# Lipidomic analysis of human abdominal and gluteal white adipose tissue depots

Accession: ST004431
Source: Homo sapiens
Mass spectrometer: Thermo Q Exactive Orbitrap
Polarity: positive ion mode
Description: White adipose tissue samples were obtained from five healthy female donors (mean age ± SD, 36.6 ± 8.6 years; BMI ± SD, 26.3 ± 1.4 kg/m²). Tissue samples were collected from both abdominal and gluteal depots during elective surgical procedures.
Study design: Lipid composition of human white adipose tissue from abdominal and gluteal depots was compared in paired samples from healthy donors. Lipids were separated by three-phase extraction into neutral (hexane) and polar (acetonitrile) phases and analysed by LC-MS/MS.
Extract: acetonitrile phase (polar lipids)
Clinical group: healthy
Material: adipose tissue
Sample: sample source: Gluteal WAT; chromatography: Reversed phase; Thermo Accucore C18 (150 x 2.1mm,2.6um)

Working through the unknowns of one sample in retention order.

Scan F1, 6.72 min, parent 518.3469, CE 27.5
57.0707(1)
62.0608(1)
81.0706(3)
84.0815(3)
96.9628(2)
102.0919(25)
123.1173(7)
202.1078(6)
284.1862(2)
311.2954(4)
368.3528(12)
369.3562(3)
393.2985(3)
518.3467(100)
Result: Ranked ion formulas (unconfirmed): C28H49NNaO6+ 0.11. Low-mass fragments fit 123.1173 C9H15+, 102.0919 C5H12NO+, 84.0815 C5H10N+, 81.0706 C6H9+.

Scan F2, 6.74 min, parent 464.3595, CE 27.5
57.0708(47) C4H9+
71.0863(64) C5H11+
85.1019(47) C6H13+
89.0604(97)
95.0862(29) C7H11+
121.1016(21) C9H13+
133.0862(67)
135.1171(100) C10H15+
149.0237(41) C8H5O3+
149.1177(24) C7H17O3+
151.0967(23) C6H15O4+
191.1795(26) C14H23+
195.1231(46) C8H19O5+
239.1493(34) C10H23O6+
Result: Best ion formula, uncertain: C24H50NO7+. This spectrum alone may not be enough to confirm it. (p = 0.81) The spectrum may be mixed.
Structure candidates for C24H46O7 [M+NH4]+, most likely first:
  Tetraethylene glycol di(2-ethylhexanoate), CCCCC(CC)C(=O)OCCOCCOCCOCCOC(=O)C(CC)CCCC (48%)
  2-[2-[2-(2-octanoyloxyethoxy)ethoxy]ethoxy]ethyl octanoate, CCCCCCCC(=O)OCCOCCOCCOCCOC(=O)CCCCCCC (3%)
  other (49%)

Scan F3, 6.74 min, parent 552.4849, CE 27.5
57.0708(18) C4H9+
71.0863(17) C5H11+
83.0862(15) C6H11+
85.1020(14) C6H13+
89.0604(100)
107.0861(14) C8H11+
121.1016(14) C9H13+
133.0863(70)
135.1172(66) C10H15+
149.1176(15) C7H17O3+
177.1126(17)
191.1799(15) C14H23+
195.1231(15) C8H19O5+
239.1493(12) C10H23O6+
Result: Likely formula C30H62O7 ([M+NH4]+, ion C30H66NO7+). (p = 0.73) The spectrum may be mixed.
Structure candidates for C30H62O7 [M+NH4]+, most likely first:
  CCCCCCCCCCCCCCCCCCOCCOCCOCCOCCOCCOCCO (41%)
  other (59%)

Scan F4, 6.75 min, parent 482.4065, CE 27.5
57.0707(10) C4H9+
58.0660(14)
89.0604(100)
96.9651(12)
123.1174(19) C9H15+
133.0863(84)
149.1175(18) C7H17O3+
164.9209(9)
177.1125(23)
202.1081(19) C9H16NO4+
220.9349(10)
283.1759(18) C12H27O7+
283.2638(10)
340.3219(21)
Result: Likely formula C25H52O7 ([M+NH4]+, ion C25H56NO7+). Class: Organooxygen compounds. A better scan would help confirm this. (p = 0.84).
Structure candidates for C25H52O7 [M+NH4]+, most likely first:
  CCCCCCCCCCCCCOCCOCCOCCOCCOCCOCCO (22%)
  CCCCCCCCCCCC(C)OCCOCCOCCOCCOCCOCCO (in silico) (6%)
  other (72%)

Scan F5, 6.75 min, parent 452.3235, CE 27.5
89.0604(100) C4H9O2+
101.0968(12) C6H13O+
107.0709(12) C4H11O3+
133.0864(46) C6H13O3+
145.1227(52) C8H17O2+
149.1176(26) C7H17O3+
155.0707(57) C8H11O3+
157.0864(15) C8H13O3+
163.1331(74) C8H19O3+
180.8949(16)
217.1071(19) C10H17O5+
239.1497(19) C10H23O6+
248.8822(12)
317.1973(23)
Result: Likely Bis[2-(2-butoxyethoxy)ethyl] hexandioate, CCCCOCCOCCOC(=O)CCCCC(=O)OCCOCCOCCCC (C22H42O8, [M+NH4]+). (p = 0.71).
Structure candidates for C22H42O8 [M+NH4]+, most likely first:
  Bis[2-(2-butoxyethoxy)ethyl] hexandioate, CCCCOCCOCCOC(=O)CCCCC(=O)OCCOCCOCCCC (71%)
  other (29%)

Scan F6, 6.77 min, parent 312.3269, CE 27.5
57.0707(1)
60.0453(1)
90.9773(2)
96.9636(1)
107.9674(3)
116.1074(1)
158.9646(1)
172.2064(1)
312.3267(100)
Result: Best ion formula, uncertain: C20H42NO+. This spectrum alone may not be enough to confirm it.

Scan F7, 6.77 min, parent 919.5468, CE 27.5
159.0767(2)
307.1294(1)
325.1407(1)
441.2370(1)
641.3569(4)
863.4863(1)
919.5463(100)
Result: Mass differences fit C4H8 to 863.4863. Low-mass fragments fit 159.0767 C6H11N2O3+.

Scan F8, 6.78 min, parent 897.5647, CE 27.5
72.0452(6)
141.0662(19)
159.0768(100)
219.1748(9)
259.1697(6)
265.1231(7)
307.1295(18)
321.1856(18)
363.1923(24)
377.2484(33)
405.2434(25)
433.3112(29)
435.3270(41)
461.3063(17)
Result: Low-mass fragments fit 159.0768 C6H11N2O3+, 141.0662 C6H9N2O2+.

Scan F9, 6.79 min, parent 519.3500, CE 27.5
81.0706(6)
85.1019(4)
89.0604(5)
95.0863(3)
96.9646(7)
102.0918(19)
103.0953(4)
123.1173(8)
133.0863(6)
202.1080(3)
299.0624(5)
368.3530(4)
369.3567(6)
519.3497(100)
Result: Low-mass fragments fit 133.0863 C6H13O3+, 123.1173 C9H15+, 102.0918 C5H12NO+, 95.0863 C7H11+, 89.0604 C4H9O2+, 85.1019 C6H13+, 81.0706 C6H9+.

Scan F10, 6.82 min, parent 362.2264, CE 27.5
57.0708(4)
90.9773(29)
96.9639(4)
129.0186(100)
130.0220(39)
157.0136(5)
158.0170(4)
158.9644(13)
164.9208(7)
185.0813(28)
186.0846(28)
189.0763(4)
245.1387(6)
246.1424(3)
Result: Likely Tributyl citrate, CCCCOC(=O)CC(O)(CC(=O)OCCCC)C(=O)OCCCC (C18H32O7, [M+H]+). Class: Carboxylic acids and derivatives. The selected precursor is its M+1 isotope peak. (p = 0.77)

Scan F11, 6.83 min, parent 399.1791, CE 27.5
57.0708(60) C4H9+
71.0864(45) C5H11+
80.9486(36)
83.0863(28) C6H11+
85.1020(24) C6H13+
90.9773(33)
96.9620(19)
96.9651(28)
101.0602(29) C5H9O2+
101.0967(29) C6H13O+
129.0550(32) C6H9O3+
147.0654(19) C6H11O4+
164.9212(22)
296.2958(100)
Result: Composition C18H32KO7+; not identified further. Class: Carboxylic acids and derivatives. Another ion of the same compound would help confirm this. (p = 0.97)

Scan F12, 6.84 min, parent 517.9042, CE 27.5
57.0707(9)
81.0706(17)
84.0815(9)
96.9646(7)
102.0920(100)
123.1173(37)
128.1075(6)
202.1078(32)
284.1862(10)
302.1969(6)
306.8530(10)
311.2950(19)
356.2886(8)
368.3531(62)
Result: Low-mass fragments fit 128.1075 C7H14NO+, 123.1173 C9H15+, 102.0920 C5H12NO+, 84.0815 C5H10N+, 81.0706 C6H9+. The spectrum may be mixed.

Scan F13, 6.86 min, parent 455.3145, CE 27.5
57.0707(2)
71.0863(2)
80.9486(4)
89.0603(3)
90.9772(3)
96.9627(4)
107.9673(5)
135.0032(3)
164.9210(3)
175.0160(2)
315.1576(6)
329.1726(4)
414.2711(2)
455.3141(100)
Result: Likely formula C27H44O4 ([M+Na]+, ion C27H44NaO4+).

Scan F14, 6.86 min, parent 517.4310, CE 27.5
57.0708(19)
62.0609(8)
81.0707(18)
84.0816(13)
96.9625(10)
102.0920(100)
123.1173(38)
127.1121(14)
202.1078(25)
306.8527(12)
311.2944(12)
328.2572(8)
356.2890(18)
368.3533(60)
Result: Composition C29H58NO6+; not identified further. Class: Glycerolipids. The selected precursor is its M+1 isotope peak. (p = 0.95)

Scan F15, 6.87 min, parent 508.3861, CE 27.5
57.0708(20) C4H9+
65.9498(16)
71.0863(18) C5H11+
83.0863(15) C6H11+
85.1020(14) C6H13+
89.0604(100) C4H9O2+
95.0862(14) C7H11+
133.0863(77) C6H13O3+
135.1172(70) C10H15+
149.1176(17) C7H17O3+
177.1125(13) C8H17O4+
191.1798(19) C14H23+
195.1231(18) C8H19O5+
239.1490(16) C10H23O6+
Result: Likely formula C26H50O8 ([M+NH4]+, ion C26H54NO8+). (p = 0.76)

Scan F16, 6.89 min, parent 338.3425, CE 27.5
57.0708(60) C4H9+
69.0707(62) C5H9+
71.0863(49) C5H11+
81.0706(48) C6H9+
83.0863(100) C6H11+
95.0862(60) C7H11+
97.1018(91) C7H13+
109.1017(43) C8H13+
111.1174(53) C8H15+
114.0919(35) C6H12NO+
121.1016(37) C9H13+
135.1172(42) C10H15+
303.3053(39) C22H39+ (loss of H2O + NH3)
338.3423(65) C22H44NO+ precursor
Result: Likely formula C22H43NO ([M+H]+, ion C22H44NO+). Class: Fatty Acyls. (p = 0.96)

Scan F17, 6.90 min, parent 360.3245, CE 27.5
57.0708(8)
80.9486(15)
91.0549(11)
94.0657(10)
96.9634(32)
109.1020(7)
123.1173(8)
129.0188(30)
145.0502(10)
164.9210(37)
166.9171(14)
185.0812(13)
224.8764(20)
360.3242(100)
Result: Composition C22H43NNaO+; not identified further. Another ion of the same compound would help confirm this.

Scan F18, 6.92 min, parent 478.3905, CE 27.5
57.0708(56) C4H9+
59.0500(17) C3H7O+
71.0864(100) C5H11+
80.9486(63)
85.1020(89) C6H13+
90.9773(54)
96.9648(58)
120.9876(14)
149.0239(38) C8H5O3+
158.9645(16)
164.9209(15)
216.9231(52)
226.9521(14)
355.0714(15)
Result: Best ion formula, uncertain: C29H52NO4+. A better scan would help confirm this. (p = 0.70)

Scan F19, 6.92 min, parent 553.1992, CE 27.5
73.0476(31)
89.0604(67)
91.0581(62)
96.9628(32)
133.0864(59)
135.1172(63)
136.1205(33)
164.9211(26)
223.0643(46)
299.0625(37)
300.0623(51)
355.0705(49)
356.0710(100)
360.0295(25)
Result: Low-mass fragments fit 135.1172 C10H15+, 133.0864 C6H13O3+, 89.0604 C4H9O2+.

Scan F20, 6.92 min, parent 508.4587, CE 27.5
57.0708(21) C4H9+
71.0863(22) C5H11+
83.0863(17) C6H11+
85.1019(19) C6H13+
89.0604(100)
107.0861(17) C8H11+
121.1016(15) C9H13+
133.0863(89)
135.1172(86) C10H15+
149.1178(19) C7H17O3+
177.1126(18)
191.1797(19) C14H23+
195.1230(20) C8H19O5+
239.1490(19) C10H23O6+
Result: Best ion formula, uncertain: C28H62NO6+. This spectrum alone may not be enough to confirm it. (p = 0.83) The spectrum may be mixed.
Structure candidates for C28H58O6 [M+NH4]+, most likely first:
  2-[2-[2-[2-(2-octadecoxyethoxy)ethoxy]ethoxy]ethoxy]ethanol, CCCCCCCCCCCCCCCCCCOCCOCCOCCOCCOCCO (32%)
  other (68%)

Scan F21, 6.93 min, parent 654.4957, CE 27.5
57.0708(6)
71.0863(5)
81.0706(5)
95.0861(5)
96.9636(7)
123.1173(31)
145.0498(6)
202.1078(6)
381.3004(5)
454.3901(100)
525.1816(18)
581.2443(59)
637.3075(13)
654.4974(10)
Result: Low-mass fragments fit 145.0498 C6H9O4+, 123.1173 C9H15+, 81.0706 C6H9+.

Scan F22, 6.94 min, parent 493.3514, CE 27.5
57.0708(43) C4H9+
90.9774(5)
96.9646(2)
109.1017(10) C8H13+
127.1122(52) C8H15O+
145.1227(19) C8H17O2+
205.1804(6) C11H25O3+
220.9351(5)
270.2432(3)
271.2469(4)
327.2536(100) C19H35O4+
349.2356(47) C19H34NaO4+
357.1476(20)
493.3512(54) C27H50NaO6+ precursor
Result: Best ion formula, uncertain: C27H50NaO6+.

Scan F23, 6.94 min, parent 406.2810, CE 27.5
57.0707(4) C4H9+
96.9631(10)
102.0918(7)
103.1397(4)
129.0187(67) C5H5O4+
135.0033(7)
164.8373(3)
164.9209(8)
185.0813(100) C9H13O4+
212.1188(13)
222.8798(10)
245.1387(23) C12H21O5+
259.1549(9) C13H23O5+
283.2651(4)
Result: [M+NH4]+ of C20H36O7; a weak lead is CCCCCCOC(=O)C(O)(CC(=O)OCCCC)CC(=O)OCCCC or something close to it. Class: Carboxylic acids and derivatives. (p = 0.52).
Structure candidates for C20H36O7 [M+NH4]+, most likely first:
  CCCCCCOC(=O)C(O)(CC(=O)OCCCC)CC(=O)OCCCC (41%)
  CCCCCCOC(=O)CC(O)(CC(=O)OCCCC)C(=O)OCCCC (in silico) (7%)
  other (52%)

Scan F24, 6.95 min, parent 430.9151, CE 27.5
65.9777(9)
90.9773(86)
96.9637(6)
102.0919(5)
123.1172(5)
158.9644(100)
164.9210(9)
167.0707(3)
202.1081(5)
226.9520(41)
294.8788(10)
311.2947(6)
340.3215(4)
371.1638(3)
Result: Reads as salt cluster ion (C6H6O12Na7+). (p = 0.84)

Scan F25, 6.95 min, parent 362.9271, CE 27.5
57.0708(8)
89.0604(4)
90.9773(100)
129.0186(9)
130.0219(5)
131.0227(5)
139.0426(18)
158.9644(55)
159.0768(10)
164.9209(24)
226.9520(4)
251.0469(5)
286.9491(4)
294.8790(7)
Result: Reads as salt cluster ion (C5H5O10Na6+). (p = 0.94)

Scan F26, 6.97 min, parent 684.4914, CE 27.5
57.0708(14) C4H9+
71.0864(13) C5H11+
83.0863(17) C6H11+
89.0604(79) C4H9O2+
95.0863(14) C7H11+
107.0861(21) C8H11+
109.1017(10) C8H13+
121.1016(22) C9H13+
133.0863(67) C6H13O3+
135.1172(100) C10H15+
149.1175(14) C7H17O3+
149.1326(12) C11H17+
177.1125(16) C8H17O4+
191.1798(18) C14H23+
Result: Best ion formula, uncertain: C34H70NO12+. (p = 0.70).
Structure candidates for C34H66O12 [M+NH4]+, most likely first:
  CC(C)CC(C)(C#CC(C)(CC(C)C)OCCOCCOCCOCCOCCO)OCCOCCOCCOCCOCCO (35%)
  other (65%)

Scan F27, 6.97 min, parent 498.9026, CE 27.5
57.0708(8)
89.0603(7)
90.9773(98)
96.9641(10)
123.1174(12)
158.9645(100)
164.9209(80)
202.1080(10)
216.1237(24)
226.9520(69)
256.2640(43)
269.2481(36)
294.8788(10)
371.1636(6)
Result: Likely inorganic or metal-containing ion. (p = 0.80)

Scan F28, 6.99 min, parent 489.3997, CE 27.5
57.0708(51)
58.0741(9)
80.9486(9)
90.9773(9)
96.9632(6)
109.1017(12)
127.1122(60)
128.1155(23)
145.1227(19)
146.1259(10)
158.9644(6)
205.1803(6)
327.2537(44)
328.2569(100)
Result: Composition C27H54NO6+; not identified further. Class: Glycerolipids. The selected precursor is its M+1 isotope peak. (p = 0.98)

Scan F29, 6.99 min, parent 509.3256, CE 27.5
69.0707(29) C5H9+
85.1017(22) C6H13+
89.0604(100)
95.0861(22) C7H11+
96.9619(28)
96.9653(43)
109.1019(20) C8H13+
133.0863(95)
135.1171(85) C10H15+
136.1208(41)
149.1177(29) C7H17O3+
220.9352(36)
239.1496(19) C10H23O6+
288.9229(27)
Result: Best ion formula, uncertain: C27H50KO6+.
